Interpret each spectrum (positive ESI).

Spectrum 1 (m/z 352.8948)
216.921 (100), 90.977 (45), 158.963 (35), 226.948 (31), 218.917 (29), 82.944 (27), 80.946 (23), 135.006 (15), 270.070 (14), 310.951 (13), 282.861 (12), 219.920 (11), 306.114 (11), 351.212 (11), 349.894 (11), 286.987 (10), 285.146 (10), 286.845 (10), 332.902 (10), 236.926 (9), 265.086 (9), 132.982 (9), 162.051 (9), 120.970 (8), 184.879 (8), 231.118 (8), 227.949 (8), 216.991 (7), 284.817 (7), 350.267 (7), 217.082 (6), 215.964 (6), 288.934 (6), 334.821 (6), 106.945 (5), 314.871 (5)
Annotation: Likely inorganic or metal-containing ion. This scan alone may not settle the call. It comes off at 14.2 min.

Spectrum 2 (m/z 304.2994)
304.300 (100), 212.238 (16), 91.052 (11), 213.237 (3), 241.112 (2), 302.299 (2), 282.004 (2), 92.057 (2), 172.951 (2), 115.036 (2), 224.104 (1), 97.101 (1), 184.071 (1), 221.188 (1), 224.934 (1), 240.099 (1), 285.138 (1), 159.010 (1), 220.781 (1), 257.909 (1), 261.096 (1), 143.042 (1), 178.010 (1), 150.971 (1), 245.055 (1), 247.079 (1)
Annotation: Ion formula C21H38N+; adduct and structure open. It comes off at 4.2 min.

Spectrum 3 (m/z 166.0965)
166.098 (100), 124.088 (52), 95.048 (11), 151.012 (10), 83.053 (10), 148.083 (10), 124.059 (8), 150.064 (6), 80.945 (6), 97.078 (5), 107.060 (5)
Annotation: Likely formula C8H11N3O ([M+H]+, ion C8H12N3O+). This scan alone may not settle the call. It comes off at 13.2 min.
Ranked candidates for C8H11N3O [M+H]+: N-(2,5-dimethylpyrimidin-4-yl)acetamide, CC(=O)Nc1nc(C)ncc1C (in silico): 0.06 | N-(2,6-dimethylpyrimidin-4-yl)acetamide, CC(=O)Nc1cc(C)nc(C)n1 (in silico): 0.04 | N-(4,6-dimethylpyrimidin-2-yl)acetamide, CC(=O)Nc1nc(C)cc(C)n1: 0.04 | not listed: 0.86

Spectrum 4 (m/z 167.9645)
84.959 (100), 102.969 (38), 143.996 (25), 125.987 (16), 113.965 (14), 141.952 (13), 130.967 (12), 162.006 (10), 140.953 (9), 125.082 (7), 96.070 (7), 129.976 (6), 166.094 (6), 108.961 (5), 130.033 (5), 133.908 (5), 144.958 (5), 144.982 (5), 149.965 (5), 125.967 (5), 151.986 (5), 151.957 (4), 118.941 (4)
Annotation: Likely inorganic or metal-containing ion. It comes off at 15.0 min.

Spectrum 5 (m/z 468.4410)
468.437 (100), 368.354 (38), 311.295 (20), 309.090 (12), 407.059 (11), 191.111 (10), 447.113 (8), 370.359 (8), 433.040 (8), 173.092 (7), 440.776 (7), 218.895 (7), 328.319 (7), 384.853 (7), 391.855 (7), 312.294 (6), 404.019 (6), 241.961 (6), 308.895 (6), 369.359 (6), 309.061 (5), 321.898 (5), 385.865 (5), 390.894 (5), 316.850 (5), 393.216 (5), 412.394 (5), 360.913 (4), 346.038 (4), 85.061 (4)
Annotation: Tentative composition C29H58NO3+. It comes off at 6.6 min.

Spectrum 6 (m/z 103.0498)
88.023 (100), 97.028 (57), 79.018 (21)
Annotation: Tentative composition C3H7N2O2+. This scan alone may not settle the call. Some main peaks are unassigned, so the spectrum may be mixed. It comes off at 4.6 min.

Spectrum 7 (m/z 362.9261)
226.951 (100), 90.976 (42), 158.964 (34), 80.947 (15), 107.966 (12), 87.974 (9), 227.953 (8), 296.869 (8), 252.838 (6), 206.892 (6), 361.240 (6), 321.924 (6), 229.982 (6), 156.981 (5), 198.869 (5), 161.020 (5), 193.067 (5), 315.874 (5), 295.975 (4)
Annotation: Likely inorganic or metal-containing ion. It comes off at 13.5 min.

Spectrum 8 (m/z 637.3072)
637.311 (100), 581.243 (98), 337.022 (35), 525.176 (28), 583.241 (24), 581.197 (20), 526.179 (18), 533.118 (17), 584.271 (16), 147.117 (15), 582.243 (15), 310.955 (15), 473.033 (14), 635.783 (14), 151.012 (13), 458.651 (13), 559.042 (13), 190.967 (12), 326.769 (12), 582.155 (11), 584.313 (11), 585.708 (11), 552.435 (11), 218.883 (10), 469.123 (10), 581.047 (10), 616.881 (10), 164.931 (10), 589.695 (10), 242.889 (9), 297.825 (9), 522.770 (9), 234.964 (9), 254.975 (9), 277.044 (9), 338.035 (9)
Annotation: Mass differences fit C4H8 to 581.243. It comes off at 7.7 min.

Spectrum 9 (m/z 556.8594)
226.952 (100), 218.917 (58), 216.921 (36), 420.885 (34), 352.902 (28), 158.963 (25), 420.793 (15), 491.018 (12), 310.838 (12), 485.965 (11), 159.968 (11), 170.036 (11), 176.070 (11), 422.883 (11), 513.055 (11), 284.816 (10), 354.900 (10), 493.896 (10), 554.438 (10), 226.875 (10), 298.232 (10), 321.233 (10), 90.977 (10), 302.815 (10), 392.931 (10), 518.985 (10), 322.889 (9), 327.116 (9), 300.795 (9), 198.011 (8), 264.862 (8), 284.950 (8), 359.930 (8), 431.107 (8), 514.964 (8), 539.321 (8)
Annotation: Tentative formulas, best first: C10H13BrCl2KN2O13+ (score 0.59, explains 81%). The first would be C10H13BrCl2N2O13 as [M+K]+. It comes off at 14.5 min.

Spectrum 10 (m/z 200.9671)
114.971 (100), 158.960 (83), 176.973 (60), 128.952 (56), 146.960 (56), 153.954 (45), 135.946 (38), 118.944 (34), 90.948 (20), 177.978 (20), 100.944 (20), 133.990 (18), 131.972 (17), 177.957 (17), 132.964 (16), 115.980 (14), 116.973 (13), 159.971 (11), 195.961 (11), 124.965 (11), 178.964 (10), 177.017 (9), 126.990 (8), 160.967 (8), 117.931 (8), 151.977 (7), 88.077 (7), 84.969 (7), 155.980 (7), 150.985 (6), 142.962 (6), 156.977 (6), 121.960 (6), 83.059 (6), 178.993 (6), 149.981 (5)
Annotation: Likely inorganic or metal-containing ion. It comes off at 15.0 min.

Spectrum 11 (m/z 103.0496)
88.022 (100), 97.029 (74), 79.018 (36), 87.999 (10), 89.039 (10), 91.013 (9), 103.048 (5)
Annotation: Not annotated. It comes off at 3.8 min.

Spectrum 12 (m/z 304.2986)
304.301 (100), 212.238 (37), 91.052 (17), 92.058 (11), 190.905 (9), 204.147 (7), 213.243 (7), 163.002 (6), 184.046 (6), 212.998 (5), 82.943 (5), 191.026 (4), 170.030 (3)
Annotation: Ion formula C21H38N+; adduct and structure open. This scan alone may not settle the call. It comes off at 14.6 min.

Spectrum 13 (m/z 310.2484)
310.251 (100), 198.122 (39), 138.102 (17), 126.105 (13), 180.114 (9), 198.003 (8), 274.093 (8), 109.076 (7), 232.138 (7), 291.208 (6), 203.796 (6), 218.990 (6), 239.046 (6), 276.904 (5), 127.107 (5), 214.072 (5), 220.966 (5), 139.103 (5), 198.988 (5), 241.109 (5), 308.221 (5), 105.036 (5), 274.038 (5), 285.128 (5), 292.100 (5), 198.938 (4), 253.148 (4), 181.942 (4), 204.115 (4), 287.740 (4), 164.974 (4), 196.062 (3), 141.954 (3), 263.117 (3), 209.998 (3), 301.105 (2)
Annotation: Tentative formulas, best first: C17H32N3O2+ (score 0.11, explains 35%). It comes off at 2.4 min.

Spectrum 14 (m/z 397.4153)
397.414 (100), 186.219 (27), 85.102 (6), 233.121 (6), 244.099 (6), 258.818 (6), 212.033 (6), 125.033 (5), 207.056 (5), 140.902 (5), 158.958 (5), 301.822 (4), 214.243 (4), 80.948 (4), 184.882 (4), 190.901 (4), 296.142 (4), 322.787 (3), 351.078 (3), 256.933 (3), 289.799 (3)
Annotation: Tentative composition C25H53N2O+. It comes off at 10.5 min.

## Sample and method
Species: Mus musculus
Instrument: Bruker impact HD (Q-TOF)
Preparation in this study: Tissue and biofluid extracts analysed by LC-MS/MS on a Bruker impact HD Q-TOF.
Sample metadata: time: embryonic day 17.5
Study: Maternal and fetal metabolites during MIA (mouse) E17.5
Tags: Microbiome, pregnancy, fetomaternal
Accession: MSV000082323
